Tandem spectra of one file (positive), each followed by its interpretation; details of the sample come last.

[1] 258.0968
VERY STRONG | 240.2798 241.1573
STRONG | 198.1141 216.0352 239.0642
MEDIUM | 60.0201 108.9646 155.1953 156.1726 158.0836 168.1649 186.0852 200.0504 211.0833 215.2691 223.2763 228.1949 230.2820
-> Unknown. Retention 26.8 min.

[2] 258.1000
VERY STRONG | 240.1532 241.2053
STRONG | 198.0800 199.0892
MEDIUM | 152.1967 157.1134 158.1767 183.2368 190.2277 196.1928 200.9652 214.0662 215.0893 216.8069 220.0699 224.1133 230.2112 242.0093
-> Precursor loses H2S to 224.1133, C2H4O2 to 198.0800. Retention 32.0 min.

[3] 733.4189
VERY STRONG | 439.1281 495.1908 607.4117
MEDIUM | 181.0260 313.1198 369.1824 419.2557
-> Candidate ion formulas, none certain: C37H67O10P2+ (100% of fragment height); C42H63NaO7P+ (100% of fragment height). Retention 15.4 min.

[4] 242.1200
VERY STRONG | 182.0636 [C9H12NOS+ (loss of C3H8O)]
STRONG | 183.1516 200.1231 224.1273
MEDIUM | 111.0253 [C6H7S+] 123.0762 143.1365 156.1570 165.1284 196.1505 206.1990 225.2174
WEAK | 129.0354 153.1803 171.0346
-> Tentative composition C12H20NO2S+. Retention 24.8 min.

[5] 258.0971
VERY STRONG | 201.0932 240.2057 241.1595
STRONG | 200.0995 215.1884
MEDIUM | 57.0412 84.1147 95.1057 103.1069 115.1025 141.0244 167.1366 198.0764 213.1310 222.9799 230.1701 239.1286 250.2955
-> Precursor loses C2H4O2 to 198.0764. Retention 16.1 min.

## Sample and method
Instrument: LTQ Velos ETD
This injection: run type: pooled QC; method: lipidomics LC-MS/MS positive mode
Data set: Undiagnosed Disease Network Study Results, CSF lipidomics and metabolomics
